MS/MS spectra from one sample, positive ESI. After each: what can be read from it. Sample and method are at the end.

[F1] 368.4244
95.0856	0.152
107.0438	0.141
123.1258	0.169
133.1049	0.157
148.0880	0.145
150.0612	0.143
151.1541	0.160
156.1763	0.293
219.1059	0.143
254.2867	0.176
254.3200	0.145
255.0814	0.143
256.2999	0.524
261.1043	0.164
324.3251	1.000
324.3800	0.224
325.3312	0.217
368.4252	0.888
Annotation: C25H54N+; most likely C25H54N as [M]+. No structure assigned. Much of the strong signal is not assigned to this ion. Elutes at 8.3 min.

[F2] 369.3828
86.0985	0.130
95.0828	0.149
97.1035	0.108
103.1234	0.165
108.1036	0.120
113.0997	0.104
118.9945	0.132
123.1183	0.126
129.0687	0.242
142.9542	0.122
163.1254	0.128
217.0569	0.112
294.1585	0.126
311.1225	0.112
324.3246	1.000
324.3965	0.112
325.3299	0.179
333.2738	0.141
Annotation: Ion formula probably C23H49N2O+. Much of the strong signal is not assigned to this ion. Elutes at 8.5 min.

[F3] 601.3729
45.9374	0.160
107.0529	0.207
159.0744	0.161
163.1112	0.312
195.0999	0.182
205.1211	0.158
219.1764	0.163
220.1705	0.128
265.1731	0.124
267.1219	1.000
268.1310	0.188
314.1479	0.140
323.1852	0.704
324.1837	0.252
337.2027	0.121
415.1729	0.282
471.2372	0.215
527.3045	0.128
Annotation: C35H53O8+; most likely C35H52O8 as [M+H]+. No structure assigned. A better scan would help confirm this. (p = 0.73). Elutes at 8.6 min.
Assigned peaks: 471.2372 C27H35O7+; 415.1729 C23H27O7+; 337.2027 C19H29O5+; 323.1852 C18H27O5+; 268.1310 C14H20O5+•; 267.1219 C14H19O5+; 205.1211 C13H17O2+; 163.1112 C11H15O+

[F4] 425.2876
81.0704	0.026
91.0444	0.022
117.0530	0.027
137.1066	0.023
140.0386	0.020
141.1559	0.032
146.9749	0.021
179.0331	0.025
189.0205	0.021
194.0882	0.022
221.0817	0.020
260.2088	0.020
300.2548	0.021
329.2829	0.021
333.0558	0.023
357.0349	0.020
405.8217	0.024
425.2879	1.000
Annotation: Ion formula probably C22H42NaO6+. Another ion of the same compound would help confirm this. Elutes at 8.7 min.

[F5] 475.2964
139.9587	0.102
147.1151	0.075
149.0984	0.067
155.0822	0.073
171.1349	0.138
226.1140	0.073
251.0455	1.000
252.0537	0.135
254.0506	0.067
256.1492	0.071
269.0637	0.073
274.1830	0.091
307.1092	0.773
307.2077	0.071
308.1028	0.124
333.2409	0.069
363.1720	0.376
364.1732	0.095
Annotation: Ion formula probably C28H44O4P+. Likely class: Organic phosphoric acids and derivatives. (p = 0.84). Elutes at 8.7 min.
Assigned peaks: 363.1720 C20H28O4P+; 307.1092 C16H20O4P+; 252.0537 C12H13O4P+•; 251.0455 C12H12O4P+; 155.0822 C5H16O3P+
Chance of each structure for C28H43O4P [M+H]+: CC(C)(C)CC(C)(C)c1ccc(OP(=O)(O)Oc2ccc(C(C)(C)CC(C)(C)C)cc2)cc1 20%; bis(4-tert-butylphenyl) 2-ethylhexyl phosphate, CCCCC(CC)COP(=O)(Oc1ccc(C(C)(C)C)cc1)Oc1ccc(C(C)(C)C)cc1 7%; bis(4-octylphenyl) hydrogen phosphate, CCCCCCCCc1ccc(OP(=O)(O)Oc2ccc(CCCCCCCC)cc2)cc1 4%; bis(2,4-ditert-butylphenyl) hydrogen phosphate, CC(C)(C)c1ccc(OP(=O)(O)Oc2ccc(C(C)(C)C)cc2C(C)(C)C)c(C(C)(C)C)c1 3%; other 66%

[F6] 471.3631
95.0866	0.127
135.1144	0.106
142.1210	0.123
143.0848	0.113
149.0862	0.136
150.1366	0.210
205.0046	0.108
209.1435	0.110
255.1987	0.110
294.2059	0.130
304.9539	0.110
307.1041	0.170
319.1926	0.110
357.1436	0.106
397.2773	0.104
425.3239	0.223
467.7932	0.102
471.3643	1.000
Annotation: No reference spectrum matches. No confident formula. Losses from the precursor: C2H6O to 425.3239. Small ions: 143.0848 C11H11+. Elutes at 8.9 min.

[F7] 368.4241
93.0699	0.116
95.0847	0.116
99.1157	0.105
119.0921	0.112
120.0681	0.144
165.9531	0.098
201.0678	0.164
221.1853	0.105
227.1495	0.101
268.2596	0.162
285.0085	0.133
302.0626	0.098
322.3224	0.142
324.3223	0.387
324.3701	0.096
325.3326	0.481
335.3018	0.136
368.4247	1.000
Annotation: Ion formula probably C25H54N+. A better scan would help confirm this. Much of the strong signal is not assigned to this ion. Elutes at 8.9 min.

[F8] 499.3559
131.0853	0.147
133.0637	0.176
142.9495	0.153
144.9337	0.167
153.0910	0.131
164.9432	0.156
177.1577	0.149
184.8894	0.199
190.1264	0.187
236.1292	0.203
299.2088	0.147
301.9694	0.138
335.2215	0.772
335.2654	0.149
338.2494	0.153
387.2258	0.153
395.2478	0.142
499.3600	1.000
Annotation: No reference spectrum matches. No confident formula. Small ions: 131.0853 C10H11+. Elutes at 9.0 min.

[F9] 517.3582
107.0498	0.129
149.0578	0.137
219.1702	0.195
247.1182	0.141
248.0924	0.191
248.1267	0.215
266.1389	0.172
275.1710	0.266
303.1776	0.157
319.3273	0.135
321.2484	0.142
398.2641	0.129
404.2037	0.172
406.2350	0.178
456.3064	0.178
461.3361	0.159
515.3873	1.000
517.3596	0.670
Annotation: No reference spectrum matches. No confident formula. Small ions: 107.0498 C7H7O+. Elutes at 9.0 min.

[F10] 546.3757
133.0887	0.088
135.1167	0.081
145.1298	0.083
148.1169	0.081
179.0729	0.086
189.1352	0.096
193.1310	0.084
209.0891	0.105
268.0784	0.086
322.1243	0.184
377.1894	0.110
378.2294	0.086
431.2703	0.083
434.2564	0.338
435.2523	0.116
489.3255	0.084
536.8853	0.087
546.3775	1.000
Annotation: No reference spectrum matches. No confident formula. Small ions: 135.1167 C10H15+. Elutes at 9.0 min.

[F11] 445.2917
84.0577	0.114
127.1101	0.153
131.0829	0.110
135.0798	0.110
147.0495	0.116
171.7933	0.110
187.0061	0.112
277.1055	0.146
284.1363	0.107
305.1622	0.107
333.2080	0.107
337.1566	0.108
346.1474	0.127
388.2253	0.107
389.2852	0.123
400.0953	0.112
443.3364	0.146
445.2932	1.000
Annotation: Ion formula probably C25H42NaO5+. Another ion of the same compound would help confirm this. Elutes at 9.1 min.

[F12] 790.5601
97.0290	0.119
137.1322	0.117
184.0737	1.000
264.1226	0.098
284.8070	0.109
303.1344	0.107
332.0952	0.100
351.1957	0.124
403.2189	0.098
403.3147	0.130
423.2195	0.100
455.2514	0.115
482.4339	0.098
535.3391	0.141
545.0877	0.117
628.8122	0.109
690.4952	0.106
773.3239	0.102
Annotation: Ion formula probably C42H81NO10P+. (p = 0.83). Elutes at 9.2 min.
Assigned peaks: 535.3391 C27H52O8P+; 351.1957 C23H27O3+; 303.1344 C14H24O5P+; 264.1226 C14H18NO4+; 184.0737 C5H15NO4P+; 137.1322 C10H17+; 97.0290 C5H5O2+

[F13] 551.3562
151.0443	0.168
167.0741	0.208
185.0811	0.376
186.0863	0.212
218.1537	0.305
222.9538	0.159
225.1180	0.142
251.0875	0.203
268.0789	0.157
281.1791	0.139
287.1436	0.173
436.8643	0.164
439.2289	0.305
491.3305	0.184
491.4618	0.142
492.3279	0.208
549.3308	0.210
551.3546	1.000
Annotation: Ion formula probably C29H52NaO8+. A better scan would help confirm this. Elutes at 9.4 min.

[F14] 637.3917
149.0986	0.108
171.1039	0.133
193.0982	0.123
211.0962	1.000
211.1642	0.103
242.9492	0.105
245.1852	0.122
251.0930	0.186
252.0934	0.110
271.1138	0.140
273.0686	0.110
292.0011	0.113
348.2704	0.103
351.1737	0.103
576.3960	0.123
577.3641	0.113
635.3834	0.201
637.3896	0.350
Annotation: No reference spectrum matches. No confident formula. Elutes at 9.4 min.

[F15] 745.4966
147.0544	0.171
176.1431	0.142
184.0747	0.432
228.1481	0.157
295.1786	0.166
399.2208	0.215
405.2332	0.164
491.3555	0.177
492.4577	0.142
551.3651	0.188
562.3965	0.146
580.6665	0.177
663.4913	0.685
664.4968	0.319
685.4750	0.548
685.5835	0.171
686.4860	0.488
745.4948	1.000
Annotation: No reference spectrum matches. No confident formula. Losses from the precursor: C2H4O2 to 685.4750. Elutes at 9.7 min.

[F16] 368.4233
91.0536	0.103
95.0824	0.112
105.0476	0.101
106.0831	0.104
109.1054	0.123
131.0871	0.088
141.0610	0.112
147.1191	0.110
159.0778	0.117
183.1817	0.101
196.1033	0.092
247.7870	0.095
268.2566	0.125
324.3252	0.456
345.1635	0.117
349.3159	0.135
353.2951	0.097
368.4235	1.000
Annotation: Ion formula probably C25H54N+. A better scan would help confirm this. Much of the strong signal is not assigned to this ion. Elutes at 9.7 min.

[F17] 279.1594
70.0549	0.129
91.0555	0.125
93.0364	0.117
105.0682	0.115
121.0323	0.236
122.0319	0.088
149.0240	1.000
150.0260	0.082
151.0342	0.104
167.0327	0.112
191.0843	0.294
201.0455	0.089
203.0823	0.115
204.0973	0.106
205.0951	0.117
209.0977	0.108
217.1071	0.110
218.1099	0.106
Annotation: C16H23O4+; most likely C16H22O4 as [M+H]+. No structure assigned. Elutes at 9.9 min.

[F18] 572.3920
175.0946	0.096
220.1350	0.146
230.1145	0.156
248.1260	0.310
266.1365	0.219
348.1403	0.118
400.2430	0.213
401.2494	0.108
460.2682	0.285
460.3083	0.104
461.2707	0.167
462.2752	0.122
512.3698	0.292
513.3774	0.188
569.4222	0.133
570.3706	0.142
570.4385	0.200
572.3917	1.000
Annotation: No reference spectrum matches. No confident formula. Losses from the precursor: C2H4O2 to 512.3698. Elutes at 10.0 min.

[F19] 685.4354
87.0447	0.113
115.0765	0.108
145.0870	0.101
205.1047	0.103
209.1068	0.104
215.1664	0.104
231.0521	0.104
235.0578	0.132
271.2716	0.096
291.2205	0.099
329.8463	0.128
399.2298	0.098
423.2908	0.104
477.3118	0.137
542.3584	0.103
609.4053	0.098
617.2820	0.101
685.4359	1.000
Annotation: The ion is C42H63NaO4P+. Another ion of the same compound would help confirm this. Elutes at 10.0 min.

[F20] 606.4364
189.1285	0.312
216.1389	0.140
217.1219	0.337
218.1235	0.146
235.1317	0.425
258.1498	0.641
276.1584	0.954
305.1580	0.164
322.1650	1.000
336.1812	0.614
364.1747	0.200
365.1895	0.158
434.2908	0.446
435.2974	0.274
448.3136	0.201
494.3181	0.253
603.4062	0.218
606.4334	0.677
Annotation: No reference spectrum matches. No confident formula. Elutes at 10.0 min.

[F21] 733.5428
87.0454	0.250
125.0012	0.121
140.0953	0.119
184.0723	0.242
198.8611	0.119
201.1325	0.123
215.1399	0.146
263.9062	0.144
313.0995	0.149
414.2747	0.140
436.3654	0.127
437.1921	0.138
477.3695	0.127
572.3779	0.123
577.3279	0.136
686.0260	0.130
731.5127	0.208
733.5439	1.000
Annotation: Ion formula probably C39H78N2O8P+. A better scan would help confirm this. Elutes at 10.0 min.

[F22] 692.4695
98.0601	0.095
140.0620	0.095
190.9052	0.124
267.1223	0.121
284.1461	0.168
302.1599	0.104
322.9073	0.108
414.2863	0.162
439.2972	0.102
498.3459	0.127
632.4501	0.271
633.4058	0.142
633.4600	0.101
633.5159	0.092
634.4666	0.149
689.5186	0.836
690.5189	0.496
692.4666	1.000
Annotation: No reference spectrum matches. No confident formula. Losses from the precursor: C2H4O2 to 632.4501. Elutes at 10.1 min.

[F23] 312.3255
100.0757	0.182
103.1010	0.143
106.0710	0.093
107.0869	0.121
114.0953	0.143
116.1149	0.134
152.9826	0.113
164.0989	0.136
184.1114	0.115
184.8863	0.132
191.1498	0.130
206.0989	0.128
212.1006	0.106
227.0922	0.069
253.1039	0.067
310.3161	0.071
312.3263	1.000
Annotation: Ion formula probably C20H42NO+. A better scan would help confirm this. Elutes at 10.1 min.

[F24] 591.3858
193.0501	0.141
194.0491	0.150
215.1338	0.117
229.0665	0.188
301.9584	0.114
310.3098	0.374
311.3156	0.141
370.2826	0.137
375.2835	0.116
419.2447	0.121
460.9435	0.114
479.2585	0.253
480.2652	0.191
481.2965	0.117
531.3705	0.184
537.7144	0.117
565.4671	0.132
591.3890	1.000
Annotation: Ion formula probably C34H55O8+. A better scan would help confirm this. Much of the strong signal is not assigned to this ion. Elutes at 10.2 min.

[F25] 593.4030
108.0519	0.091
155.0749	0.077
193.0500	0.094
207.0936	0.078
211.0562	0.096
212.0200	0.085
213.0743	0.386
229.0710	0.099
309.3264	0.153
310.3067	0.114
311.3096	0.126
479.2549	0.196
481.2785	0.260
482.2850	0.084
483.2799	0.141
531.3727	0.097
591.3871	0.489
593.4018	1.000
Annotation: Ion formula probably C32H58NaO8+. A better scan would help confirm this. Elutes at 10.2 min.

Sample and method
Sample origin: Mus musculus
MS platform: maXis
Preparation in this study: Tissue and swab extracts in ethanol-water (9:1) or methanol-water (1:1) with sulfa drug internal standards; reverse phase C18 LC-MS, ESI positive, maXis impact HD QTOF.
Sex: female
Health: healthy
Genotype: specific pathogen free
Extract: ethanol-water (9:1)
Method: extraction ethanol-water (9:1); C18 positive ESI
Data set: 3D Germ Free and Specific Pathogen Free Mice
Tags: mouse
